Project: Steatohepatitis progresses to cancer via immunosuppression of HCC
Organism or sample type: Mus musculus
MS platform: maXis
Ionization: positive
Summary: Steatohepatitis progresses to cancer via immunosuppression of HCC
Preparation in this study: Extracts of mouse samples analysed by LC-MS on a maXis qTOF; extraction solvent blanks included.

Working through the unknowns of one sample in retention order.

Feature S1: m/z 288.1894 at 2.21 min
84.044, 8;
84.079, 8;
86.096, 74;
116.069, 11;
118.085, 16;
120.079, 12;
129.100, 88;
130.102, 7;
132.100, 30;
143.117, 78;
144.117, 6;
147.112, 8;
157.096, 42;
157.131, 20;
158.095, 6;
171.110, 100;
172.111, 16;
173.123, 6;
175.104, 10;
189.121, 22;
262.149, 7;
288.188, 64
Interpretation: Best ion formula, uncertain: C13H26N3O4+. This scan alone may not settle the call.

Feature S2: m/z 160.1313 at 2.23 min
86.096, 69 = C5H12N+;
87.098, 4;
160.131, 100 = C8H18NO2+ (precursor)
Interpretation: Ion formula C8H18NO2+; adduct and structure open. This scan alone may not settle the call.

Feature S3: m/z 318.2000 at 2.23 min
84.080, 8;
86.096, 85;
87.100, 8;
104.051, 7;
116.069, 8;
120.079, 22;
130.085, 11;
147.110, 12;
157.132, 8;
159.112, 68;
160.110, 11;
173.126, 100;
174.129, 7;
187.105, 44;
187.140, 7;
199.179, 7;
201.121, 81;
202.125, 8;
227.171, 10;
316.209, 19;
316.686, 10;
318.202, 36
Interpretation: Ion formula C14H28N3O5+; adduct and structure open. This scan alone may not settle the call. Some main peaks are unassigned, so the spectrum may be mixed.

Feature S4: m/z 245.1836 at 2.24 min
86.096, 98 = C5H12N+;
87.099, 5;
132.100, 3;
199.177, 3;
245.184, 100 = C12H25N2O3+ (precursor)
Interpretation: Likely formula C12H24N2O3 ([M+H]+, ion C12H25N2O3+). Class: Carboxylic acids and derivatives.
Ranked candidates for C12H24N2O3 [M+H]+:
Leucylleucine, CC(C)CC(N)C(=O)NC(CC(C)C)C(=O)O 0.18
H-Leu-Ile-OH, CCC(C)C(NC(=O)C(N)CC(C)C)C(=O)O 0.06
none of these 0.76

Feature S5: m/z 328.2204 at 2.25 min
86.095, 45 = C5H12N+;
116.070, 16 = C5H10NO2+;
120.082, 7 = C8H10N+;
129.100, 15;
132.099, 9;
136.074, 7 = C8H10NO+;
143.114, 10;
157.135, 5 = C8H17N2O+;
169.131, 5;
171.111, 8 = C8H15N2O2+;
175.119, 7;
183.145, 7;
185.163, 14 = C10H21N2O+;
197.125, 17;
211.141, 10;
213.157, 14;
215.137, 58 = C10H19N2O3+;
216.142, 8;
225.095, 7;
229.154, 74 = C11H21N2O3+;
230.159, 6;
328.220, 100 = C16H30N3O4+ (precursor)
Interpretation: Tentatively Ile-Pro-Val, CCC(C)C(N)C(=O)N1CCCC1C(=O)NC(C(=O)O)C(C)C or a related isomer (C16H29N3O4, [M+H]+).
Ranked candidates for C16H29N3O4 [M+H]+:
CCC(C)C(NC(=O)C1CCCN1C(=O)C(N)C(C)C)C(=O)O 0.24
Diprotin B, CC(C)CC(NC(=O)C1CCCN1C(=O)C(N)C(C)C)C(=O)O 0.17
Ile-Pro-Val, CCC(C)C(N)C(=O)N1CCCC1C(=O)NC(C(=O)O)C(C)C 0.07
none of these 0.52

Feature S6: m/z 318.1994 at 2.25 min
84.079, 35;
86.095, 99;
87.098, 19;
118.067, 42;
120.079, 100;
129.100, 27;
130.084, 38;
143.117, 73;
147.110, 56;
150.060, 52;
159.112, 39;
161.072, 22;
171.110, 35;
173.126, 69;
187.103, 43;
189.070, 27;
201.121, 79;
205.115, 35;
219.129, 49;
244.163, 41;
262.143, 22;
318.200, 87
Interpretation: Best ion formula, uncertain: C14H28N3O5+. This scan alone may not settle the call.

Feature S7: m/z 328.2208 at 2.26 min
86.095, 22 = C5H12N+;
88.037, 6;
116.069, 18 = C5H10NO2+;
117.074, 5;
120.080, 5 = C8H10N+;
129.101, 13 = C6H13N2O+;
132.096, 6;
136.074, 10;
143.116, 8 = C7H15N2O+;
147.112, 8 = C6H15N2O2+;
169.131, 6;
171.112, 6 = C8H15N2O2+;
173.131, 5 = C13H17+;
185.164, 10 = C10H21N2O+;
197.127, 11 = C10H17N2O2+;
211.145, 5 = C11H19N2O2+;
213.159, 11 = C11H21N2O2+;
215.137, 35 = C10H19N2O3+;
229.152, 62 = C11H21N2O3+;
326.145, 7;
326.181, 16;
328.221, 100 = C16H30N3O4+ (precursor)
Interpretation: Tentatively Ile-Pro-Val, CCC(C)C(N)C(=O)N1CCCC1C(=O)NC(C(=O)O)C(C)C or a related isomer (C16H29N3O4, [M+H]+).
Ranked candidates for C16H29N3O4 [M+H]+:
CCC(C)C(NC(=O)C1CCCN1C(=O)C(N)C(C)C)C(=O)O 0.24
Diprotin B, CC(C)CC(NC(=O)C1CCCN1C(=O)C(N)C(C)C)C(=O)O 0.17
Ile-Pro-Val, CCC(C)C(N)C(=O)N1CCCC1C(=O)NC(C(=O)O)C(C)C 0.07
none of these 0.52

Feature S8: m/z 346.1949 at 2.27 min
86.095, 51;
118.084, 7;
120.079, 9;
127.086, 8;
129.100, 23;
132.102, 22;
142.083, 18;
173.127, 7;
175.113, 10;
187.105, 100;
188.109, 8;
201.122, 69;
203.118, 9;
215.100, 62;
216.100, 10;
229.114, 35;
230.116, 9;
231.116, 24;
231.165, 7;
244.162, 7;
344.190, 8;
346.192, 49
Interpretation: Likely formula C15H27N3O6 ([M+H]+, ion C15H28N3O6+).

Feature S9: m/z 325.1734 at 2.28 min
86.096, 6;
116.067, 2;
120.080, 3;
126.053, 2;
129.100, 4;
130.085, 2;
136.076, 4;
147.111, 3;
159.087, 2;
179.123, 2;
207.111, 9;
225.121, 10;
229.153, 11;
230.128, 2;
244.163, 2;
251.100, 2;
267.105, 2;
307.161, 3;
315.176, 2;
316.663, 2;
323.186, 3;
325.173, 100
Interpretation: Precursor loses H2O to 307.161. Small ions: 86.096 C5H12N+. Often a marker: 86.096 (leucine or isoleucine immonium); isomers are possible.

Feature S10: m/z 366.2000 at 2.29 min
84.081, 16 = C5H10N+;
86.096, 100 = C5H12N+;
104.052, 11;
110.070, 14 = C5H8N3+;
120.042, 12;
120.079, 32 = C8H10N+;
136.072, 30 = C3H10N3O3+;
147.111, 25;
157.131, 29;
158.088, 11;
171.109, 19;
182.080, 15 = C9H12NO3+;
185.125, 27;
187.138, 13;
204.133, 17 = C8H18N3O3+;
215.136, 20;
233.093, 16 = C12H13N2O3+;
253.118, 12 = C12H17N2O4+;
263.137, 32 = C14H19N2O3+;
359.184, 18;
364.187, 73;
366.199, 35 = C18H28N3O5+ (precursor)
Interpretation: Best ion formula, uncertain: C18H28N3O5+. This scan alone may not settle the call.
Ranked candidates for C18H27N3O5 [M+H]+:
Leu-Ser-Phe, CC(C)CC(N)C(=O)NC(CO)C(=O)NC(Cc1ccccc1)C(=O)O 0.10
Ser-Leu-Phe, CC(C)CC(NC(=O)C(N)CO)C(=O)NC(Cc1ccccc1)C(=O)O 0.08
Leu-Ala-Tyr, CC(C)CC(N)C(=O)NC(C)C(=O)NC(Cc1ccc(O)cc1)C(=O)O 0.07
Ile-Ala-Tyr, CCC(C)C(N)C(=O)NC(C)C(=O)NC(Cc1ccc(O)cc1)C(=O)O 0.03
Ala-Ile-Tyr, CCC(C)C(NC(=O)C(C)N)C(=O)NC(Cc1ccc(O)cc1)C(=O)O 0.03
none of these 0.69

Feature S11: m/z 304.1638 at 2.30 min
86.095, 17 = C5H12N+;
116.070, 5 = C5H10NO2+;
118.050, 4 = C4H8NO3+;
129.100, 5;
130.064, 13 = C9H8N+;
130.084, 6 = C6H12NO2+;
132.078, 28;
142.062, 8;
143.115, 8;
144.078, 17;
157.132, 8;
159.089, 100;
160.093, 9;
170.060, 14 = C11H8NO+;
171.063, 5;
171.114, 12 = C8H15N2O2+;
185.123, 8;
188.068, 11 = C11H10NO2+;
203.135, 7;
287.138, 57 = C16H19N2O3+;
288.142, 19;
304.164, 47 = C16H22N3O3+ (precursor)
Interpretation: Tentatively tryptophylvaline, CC(C)C(NC(=O)C(N)Cc1c[nH]c2ccccc12)C(=O)O or a related isomer (C16H21N3O3, [M+H]+). Class: Carboxylic acids and derivatives.
Ranked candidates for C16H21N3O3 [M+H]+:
tryptophylvaline, CC(C)C(NC(=O)C(N)Cc1c[nH]c2ccccc12)C(=O)O 0.54
Val-trp, CC(C)C(N)C(=O)NC(Cc1c[nH]c2ccccc12)C(=O)O 0.11
none of these 0.35

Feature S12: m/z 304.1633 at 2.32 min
84.079, 10 = C5H10N+;
86.096, 23 = C5H12N+;
118.062, 8 = C3H8N3O2+;
130.063, 17;
132.078, 36;
132.103, 13 = C6H14NO2+;
144.079, 17 = C10H10N+;
146.057, 16 = C4H8N3O3+;
159.090, 77;
160.087, 11 = C9H10N3+;
170.058, 33;
171.111, 18 = C8H15N2O2+;
175.116, 8;
185.128, 8 = C9H17N2O2+;
188.070, 68 = C11H10NO2+;
201.117, 8;
205.094, 47;
206.096, 18;
287.136, 71 = C16H19N2O3+;
288.141, 13;
302.199, 10;
304.165, 100 = C16H22N3O3+ (precursor)
Interpretation: Tentatively tryptophylvaline, CC(C)C(NC(=O)C(N)Cc1c[nH]c2ccccc12)C(=O)O or a related isomer (C16H21N3O3, [M+H]+).
Ranked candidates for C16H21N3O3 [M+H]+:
tryptophylvaline, CC(C)C(NC(=O)C(N)Cc1c[nH]c2ccccc12)C(=O)O 0.53
Val-trp, CC(C)C(N)C(=O)NC(Cc1c[nH]c2ccccc12)C(=O)O 0.11
none of these 0.36

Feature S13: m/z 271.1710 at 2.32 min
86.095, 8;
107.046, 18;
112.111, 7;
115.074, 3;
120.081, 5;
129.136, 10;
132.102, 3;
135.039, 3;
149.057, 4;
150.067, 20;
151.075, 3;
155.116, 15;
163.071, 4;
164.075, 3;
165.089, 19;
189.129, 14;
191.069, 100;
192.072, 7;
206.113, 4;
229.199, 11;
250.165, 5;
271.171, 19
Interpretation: Small ions: 112.111 C7H14N+, 86.095 C5H12N+.

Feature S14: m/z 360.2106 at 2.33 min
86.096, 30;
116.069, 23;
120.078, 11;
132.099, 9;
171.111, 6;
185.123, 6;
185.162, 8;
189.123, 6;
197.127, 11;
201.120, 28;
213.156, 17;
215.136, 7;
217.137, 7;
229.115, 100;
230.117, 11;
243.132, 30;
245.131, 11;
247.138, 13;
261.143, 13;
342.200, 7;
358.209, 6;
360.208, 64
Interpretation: Ion formula C16H30N3O6+; adduct and structure open. This scan alone may not settle the call.

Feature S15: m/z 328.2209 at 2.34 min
84.081, 5 = C5H10N+;
86.095, 22 = C5H12N+;
119.048, 6;
120.079, 14 = C8H10N+;
129.101, 6 = C6H13N2O+;
136.074, 100;
137.077, 7;
147.112, 5 = C6H15N2O2+;
166.085, 7 = C9H12NO2+;
169.131, 7;
183.152, 5;
185.159, 7;
197.127, 4 = C10H17N2O2+;
201.121, 25;
211.141, 7;
213.158, 10 = C11H21N2O2+;
215.138, 42 = C10H19N2O3+;
216.137, 5 = C14H18NO+;
229.114, 6;
229.153, 14 = C11H21N2O3+;
244.160, 5;
328.221, 60 = C16H30N3O4+ (precursor)
Interpretation: Likely formula C16H29N3O4 ([M+H]+, ion C16H30N3O4+). This scan alone may not settle the call.

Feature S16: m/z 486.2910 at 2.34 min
86.096, 33 = C5H12N+;
120.081, 9 = C8H10N+;
143.116, 8;
157.093, 8;
157.133, 10 = C8H17N2O+;
173.089, 8;
185.092, 13 = C8H13N2O3+;
185.128, 12 = C9H17N2O2+;
187.143, 9 = C9H19N2O2+;
197.125, 8 = C5H17N4O4+;
199.069, 7;
215.137, 100;
217.079, 8;
243.133, 9 = C11H19N2O4+;
272.159, 8 = C12H22N3O4+;
302.170, 27 = C13H24N3O5+;
358.158, 9 = C15H24N3O7+;
468.284, 8 = C22H38N5O6+;
484.211, 9;
484.233, 9;
484.710, 8;
486.288, 87 = C22H40N5O7+ (precursor)
Interpretation: Likely formula C22H39N5O7 ([M+H]+, ion C22H40N5O7+). This scan alone may not settle the call.
Ranked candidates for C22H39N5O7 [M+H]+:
CC(C)CC(N)C(=O)NC(C)C(=O)NC(CO)C(=O)N1CCCC1C(=O)NC(C(=O)O)C(C)C (in silico) 0.08
CC(C)CC(NC(=O)C(C)N)C(=O)NC(CO)C(=O)N1CCCC1C(=O)NC(C(=O)O)C(C)C (in silico) 0.03
none of these 0.89

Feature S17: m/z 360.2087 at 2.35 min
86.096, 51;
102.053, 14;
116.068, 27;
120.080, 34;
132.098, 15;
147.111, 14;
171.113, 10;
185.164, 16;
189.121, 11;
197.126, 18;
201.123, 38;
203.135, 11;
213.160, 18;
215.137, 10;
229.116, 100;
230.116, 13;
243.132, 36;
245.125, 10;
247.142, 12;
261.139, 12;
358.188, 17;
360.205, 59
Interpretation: Small ions: 147.111 C6H15N2O2+, 86.096 C5H12N+. Often a marker: 86.096 (leucine or isoleucine immonium); isomers are possible.

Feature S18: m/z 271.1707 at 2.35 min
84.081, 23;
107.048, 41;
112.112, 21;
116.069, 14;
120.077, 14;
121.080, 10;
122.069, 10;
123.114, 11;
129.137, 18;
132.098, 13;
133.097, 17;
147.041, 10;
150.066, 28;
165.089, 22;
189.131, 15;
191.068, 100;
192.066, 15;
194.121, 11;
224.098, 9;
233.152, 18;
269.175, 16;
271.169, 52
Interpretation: Small ions: 129.137 C7H17N2+, 116.069 C5H10NO2+, 112.112 C7H14N+, 84.081 C5H10N+. Often a marker: 84.081 (lysine or pipecolate immonium); isomers are possible.

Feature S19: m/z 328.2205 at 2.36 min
86.095, 57 = C5H12N+;
120.079, 14 = C8H10N+;
129.100, 10;
136.073, 41;
147.109, 8;
156.101, 4 = C8H14NO2+;
169.131, 11;
185.163, 60 = C10H21N2O+;
197.125, 13;
199.173, 6;
201.119, 8;
211.140, 5;
213.158, 100 = C11H21N2O2+;
214.161, 11;
215.138, 13 = C10H19N2O3+;
217.153, 13 = C10H21N2O3+;
229.150, 8;
231.169, 5 = C11H23N2O3+;
283.142, 4;
326.147, 5;
326.173, 4;
328.221, 36 = C16H30N3O4+ (precursor)
Interpretation: Likely formula C16H29N3O4 ([M+H]+, ion C16H30N3O4+). This scan alone may not settle the call.

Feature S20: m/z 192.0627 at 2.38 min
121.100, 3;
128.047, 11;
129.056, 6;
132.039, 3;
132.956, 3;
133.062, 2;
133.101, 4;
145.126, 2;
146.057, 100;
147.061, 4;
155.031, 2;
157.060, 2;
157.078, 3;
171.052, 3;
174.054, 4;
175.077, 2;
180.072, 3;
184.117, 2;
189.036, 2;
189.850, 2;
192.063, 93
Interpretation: Precursor loses CH2O2 to 146.057, CH2O2 + H2O to 128.047. Ranked ion formulas (unconfirmed): C8H11NNaO3+, score 0.10.

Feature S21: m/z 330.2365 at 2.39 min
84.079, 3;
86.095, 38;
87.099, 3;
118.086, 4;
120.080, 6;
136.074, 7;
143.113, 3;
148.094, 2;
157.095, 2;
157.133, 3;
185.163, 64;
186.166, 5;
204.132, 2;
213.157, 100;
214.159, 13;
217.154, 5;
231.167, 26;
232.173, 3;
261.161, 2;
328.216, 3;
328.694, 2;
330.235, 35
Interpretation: Ion formula C16H32N3O4+; adduct and structure open.

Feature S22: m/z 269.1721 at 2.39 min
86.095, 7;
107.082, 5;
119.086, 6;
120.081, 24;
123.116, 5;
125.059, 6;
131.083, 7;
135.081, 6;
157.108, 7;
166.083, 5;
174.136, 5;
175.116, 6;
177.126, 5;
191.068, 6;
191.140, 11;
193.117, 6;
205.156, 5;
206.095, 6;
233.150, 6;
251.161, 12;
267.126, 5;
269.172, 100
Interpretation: Precursor loses H2O to 251.161, 2 H2O to 233.150, CH2O2 + H2O to 205.156, C6H10O4 to 123.116. Small ions: 119.086 C9H11+, 86.095 C5H12N+. Often a marker: 86.095 (leucine or isoleucine immonium); isomers are possible.
